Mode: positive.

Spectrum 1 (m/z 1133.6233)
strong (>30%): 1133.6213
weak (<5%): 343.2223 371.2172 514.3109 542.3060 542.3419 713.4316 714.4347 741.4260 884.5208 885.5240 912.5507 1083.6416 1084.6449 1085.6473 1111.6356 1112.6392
The ion is C54H90N6NaO18+. Another ion of the same compound would help confirm this. RT 784 s.

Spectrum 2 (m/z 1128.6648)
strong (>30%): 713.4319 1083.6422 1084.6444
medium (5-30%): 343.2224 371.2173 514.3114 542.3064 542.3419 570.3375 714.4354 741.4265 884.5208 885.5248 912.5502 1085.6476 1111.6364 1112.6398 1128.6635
[M+NH4]+ of C54H90N6O18; best candidate, uncertain: valinomycin, CC1OC(=O)C(C(C)C)N=C(O)C(C(C)C)OC(=O)C(C(C)C)N=C(O)C(C)OC(=O)C(C(C)C)N=C(O)C(C(C)C)OC(=O)C(C(C)C)N=C(O)C(C)OC(=O)C(C(C)C)N=C(O)C(C(C)C)OC(=O)C(C(C)C)N=C1O. Likely class: Carboxylic acids and derivatives. RT 785 s.
Chance of each structure for C54H90N6O18 [M+NH4]+: valinomycin, CC1OC(=O)C(C(C)C)N=C(O)C(C(C)C)OC(=O)C(C(C)C)N=C(O)C(C)OC(=O)C(C(C)C)N=C(O)C(C(C)C)OC(=O)C(C(C)C)N=C(O)C(C)OC(=O)C(C(C)C)N=C(O)C(C(C)C)OC(=O)C(C(C)C)N=C1O: 0.57; CC1OC(=O)C(C(C)C)NC(=O)C(C(C)C)NC(=O)C(C(C)C)OC(=O)C(C)OC(=O)C(C(C)C)NC(=O)C(C(C)C)OC(=O)C(C(C)C)NC(=O)C(C)OC(=O)C(C(C)C)NC(=O)C(C(C)C)OC(=O)C(C(C)C)NC1=O: 0.38; other: 0.05
Peak assignments: 1128.6635 C54H94N7O18+ precursor; 1112.6398 C53H90N7O18+ (loss of CH4); 1111.6364 C54H91N6O18+ (loss of NH3); 1084.6444 C52H90N7O17+ (loss of C2H4O); 1083.6422 C53H91N6O17+ (loss of CH3NO)

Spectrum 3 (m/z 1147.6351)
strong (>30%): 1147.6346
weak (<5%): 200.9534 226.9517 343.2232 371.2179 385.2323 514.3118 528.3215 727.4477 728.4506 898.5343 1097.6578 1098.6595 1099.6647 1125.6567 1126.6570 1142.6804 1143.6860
Likely formula C55H92N6O18 ([M+Na]+, ion C55H92N6NaO18+). Another ion of the same compound would help confirm this. RT 797 s.
Peak assignments: 1147.6346 C55H92N6NaO18+ precursor; 1098.6595 C54H92N5O18+ (loss of CNNa); 200.9534 C2HO11+

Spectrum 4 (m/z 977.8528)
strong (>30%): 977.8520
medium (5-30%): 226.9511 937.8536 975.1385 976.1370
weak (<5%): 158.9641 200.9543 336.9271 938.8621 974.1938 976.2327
Likely siloxane background ion. A better scan would help confirm this. RT 801 s.

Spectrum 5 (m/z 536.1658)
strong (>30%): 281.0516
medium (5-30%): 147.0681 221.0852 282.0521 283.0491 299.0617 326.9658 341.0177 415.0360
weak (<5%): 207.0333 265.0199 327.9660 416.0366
Likely siloxane background ion. RT 835 s.

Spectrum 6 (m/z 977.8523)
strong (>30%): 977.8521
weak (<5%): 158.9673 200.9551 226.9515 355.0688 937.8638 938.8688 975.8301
Likely siloxane background ion. A better scan would help confirm this. RT 844 s.

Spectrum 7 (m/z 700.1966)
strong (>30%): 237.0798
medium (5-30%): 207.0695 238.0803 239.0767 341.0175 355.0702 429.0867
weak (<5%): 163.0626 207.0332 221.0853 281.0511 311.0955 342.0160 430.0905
Formula candidates: C37H34NO13+ (97% of fragment height). RT 869 s.

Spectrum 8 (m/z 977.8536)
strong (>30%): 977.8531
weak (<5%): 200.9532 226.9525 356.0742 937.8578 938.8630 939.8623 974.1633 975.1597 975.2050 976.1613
Likely siloxane background ion. A better scan would help confirm this. RT 897 s.

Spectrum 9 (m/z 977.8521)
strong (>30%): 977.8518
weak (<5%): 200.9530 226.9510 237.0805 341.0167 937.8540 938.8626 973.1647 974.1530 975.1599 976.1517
Likely siloxane background ion. A better scan would help confirm this. RT 901 s.

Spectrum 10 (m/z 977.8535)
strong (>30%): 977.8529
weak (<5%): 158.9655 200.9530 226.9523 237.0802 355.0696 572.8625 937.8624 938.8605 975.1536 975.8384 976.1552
Likely siloxane background ion. A better scan would help confirm this. RT 906 s.

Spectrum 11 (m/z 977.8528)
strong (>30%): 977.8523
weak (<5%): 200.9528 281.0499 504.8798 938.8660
Likely siloxane background ion. A better scan would help confirm this. RT 911 s.

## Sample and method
Organism: Streptomyces
Mass spectrometer: Bruker maXis ESI Quadrupole TOF
Extract: methanol, solid phase extraction
Medium: YPM agar
Material: agar culture extract
